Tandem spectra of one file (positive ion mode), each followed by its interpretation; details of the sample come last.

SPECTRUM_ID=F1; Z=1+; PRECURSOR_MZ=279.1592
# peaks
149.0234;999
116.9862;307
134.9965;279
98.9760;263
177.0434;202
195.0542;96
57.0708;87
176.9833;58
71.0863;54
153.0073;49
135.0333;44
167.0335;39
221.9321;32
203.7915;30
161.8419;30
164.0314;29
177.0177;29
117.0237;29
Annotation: [M+H]+ of C16H22O4; best candidate, uncertain: MEHP, CCCCC(CC)COC(=O)c1ccccc1C(=O)O. Much of the strong signal is not assigned to this ion. RT 279 s.

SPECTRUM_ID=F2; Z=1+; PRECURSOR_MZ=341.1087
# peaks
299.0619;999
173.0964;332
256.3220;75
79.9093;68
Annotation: Reads as siloxane background ion. This scan alone may not settle the call. RT 280 s.

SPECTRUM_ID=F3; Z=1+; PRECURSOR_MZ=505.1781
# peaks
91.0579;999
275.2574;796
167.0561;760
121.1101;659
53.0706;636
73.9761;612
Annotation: Reads as siloxane background ion. This scan alone may not settle the call. RT 279 s.

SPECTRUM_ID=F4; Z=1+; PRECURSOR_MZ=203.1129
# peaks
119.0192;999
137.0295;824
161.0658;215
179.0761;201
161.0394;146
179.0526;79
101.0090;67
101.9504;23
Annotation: Reads as magnesium adduct ion (MgC8H19O4+). RT 278 s.

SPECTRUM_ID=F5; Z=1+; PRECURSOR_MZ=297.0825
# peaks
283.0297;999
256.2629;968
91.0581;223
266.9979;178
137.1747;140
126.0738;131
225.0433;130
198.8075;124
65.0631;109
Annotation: Reads as metal adduct ion. RT 282 s.

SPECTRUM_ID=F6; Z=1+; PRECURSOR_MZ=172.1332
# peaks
172.1331;999 = precursor
154.1228;853 = C9H16NO+ (H2O lost)
130.0863;233 = C6H12NO2+ (C3H6 lost)
112.0760;222 = C6H10NO+ (C3H8O lost)
54.9618;181
Annotation: C9H18NO2+; most likely C9H17NO2 as [M+H]+. No structure assigned. RT 282 s.
Chance of each structure for C9H17NO2 [M+H]+: 4-hydroxy-2-methyl-N-propan-2-ylpent-2-enamide, CC(=CC(C)O)C(=O)NC(C)C: 0.13; not listed: 0.87

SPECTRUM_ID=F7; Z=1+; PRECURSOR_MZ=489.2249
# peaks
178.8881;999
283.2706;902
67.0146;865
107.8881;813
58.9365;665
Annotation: Ion formula C28H34NaO6+; adduct and structure open. Another ion of the same compound would help confirm this. Much of the strong signal is not assigned to this ion. RT 282 s.

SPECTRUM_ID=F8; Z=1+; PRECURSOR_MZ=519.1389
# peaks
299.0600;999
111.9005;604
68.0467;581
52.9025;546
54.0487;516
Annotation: Reads as siloxane background ion. This scan alone may not settle the call. RT 281 s.

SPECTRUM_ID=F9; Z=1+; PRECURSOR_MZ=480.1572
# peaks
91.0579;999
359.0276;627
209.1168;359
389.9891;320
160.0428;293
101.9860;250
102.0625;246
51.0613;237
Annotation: Reads as siloxane background ion. This scan alone may not settle the call. RT 280 s.

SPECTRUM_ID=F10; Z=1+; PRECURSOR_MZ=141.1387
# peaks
141.1385;999 = precursor
58.0661;448 = C3H8N+ (C5H9N lost)
56.0504;123 = C3H6N+ (C5H11N lost)
116.9723;115
117.9703;110
84.0813;86 = C5H10N+ (C3H7N lost)
135.0483;48
95.0861;45 = C7H11+ (CH6N2 lost)
115.1405;43
117.9792;42
53.9444;34
53.9800;34
Annotation: Ion formula C8H17N2+; adduct and structure open. This scan alone may not settle the call. RT 277 s.

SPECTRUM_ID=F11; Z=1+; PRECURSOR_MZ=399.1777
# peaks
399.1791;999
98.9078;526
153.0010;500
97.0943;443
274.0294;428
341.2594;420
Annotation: Best ion formula, uncertain: C21H28NaO6+. This scan alone may not settle the call. Much of the strong signal is not assigned to this ion. RT 277 s.

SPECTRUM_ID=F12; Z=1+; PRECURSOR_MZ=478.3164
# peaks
209.1171;999 = C12H17O3+
135.0802;398 = C9H11O+
251.1637;265 = C15H23O3+
88.1127;177
415.1429;99
264.7359;85
117.0549;77 = C5H9O3+
375.8669;64
75.0447;61 = C3H7O2+
188.8936;59
Annotation: [M+NH4]+ of C27H40O6; a weak lead is CC(C)OCC(O)COc1ccc(C(C)(C)c2ccc(OCC(O)COC(C)C)cc2)cc1 or something close to it. RT 280 s.
Chance of each structure for C27H40O6 [M+NH4]+: CC(C)OCC(O)COc1ccc(C(C)(C)c2ccc(OCC(O)COC(C)C)cc2)cc1: 0.41; not listed: 0.59

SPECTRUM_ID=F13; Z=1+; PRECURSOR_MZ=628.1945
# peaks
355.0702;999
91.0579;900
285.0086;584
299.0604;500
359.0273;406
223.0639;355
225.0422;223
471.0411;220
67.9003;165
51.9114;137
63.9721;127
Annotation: Reads as siloxane background ion. RT 280 s.

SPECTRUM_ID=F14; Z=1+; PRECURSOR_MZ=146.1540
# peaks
146.1541;999 = precursor
86.0970;354 = C5H12N+ (C3H8O lost)
104.1073;322 = C5H14NO+ (C3H6 lost)
100.1127;231 = C6H14N+ (C2H6O lost)
128.1073;164
58.0659;164 = C3H8N+ (C5H12O lost)
Annotation: C8H20NO+; most likely C8H19NO as [M+H]+. No structure assigned. Likely class: Organonitrogen compounds. RT 278 s.
Chance of each structure for C8H19NO [M+H]+: N-ethyl-N-propylpropan-1-amine oxide, CCC[N+]([O-])(CC)CCC: 0.31; CCCC[N+](C)([O-])CCC (in silico): 0.06; not listed: 0.63

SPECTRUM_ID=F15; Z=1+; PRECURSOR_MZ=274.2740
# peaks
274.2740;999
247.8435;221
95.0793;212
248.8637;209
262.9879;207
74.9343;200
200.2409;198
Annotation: Ion formula C16H36NO2+; adduct and structure open. This scan alone may not settle the call. Much of the strong signal is not assigned to this ion. RT 281 s.

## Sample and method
Sample origin: Homo sapiens
MS platform: Thermo Scientific Q Exactive Orbitrap
Study design: Phase I dose-escalation trial of intracerebroventricular transplantation of allogeneic neural stem cells in patients with secondary progressive multiple sclerosis. CSF was profiled by metabolomics and lipidomics at run-in and at follow-up times after transplantation to see time and dose responses.
Sample: clinical group: secondary progressive multiple sclerosis; treatment: intracerebroventricular transplantation of allogeneic neural stem cells; method: lipidomics positive mode; material: cerebrospinal fluid; time: run-in end (before transplantation)
Dataset: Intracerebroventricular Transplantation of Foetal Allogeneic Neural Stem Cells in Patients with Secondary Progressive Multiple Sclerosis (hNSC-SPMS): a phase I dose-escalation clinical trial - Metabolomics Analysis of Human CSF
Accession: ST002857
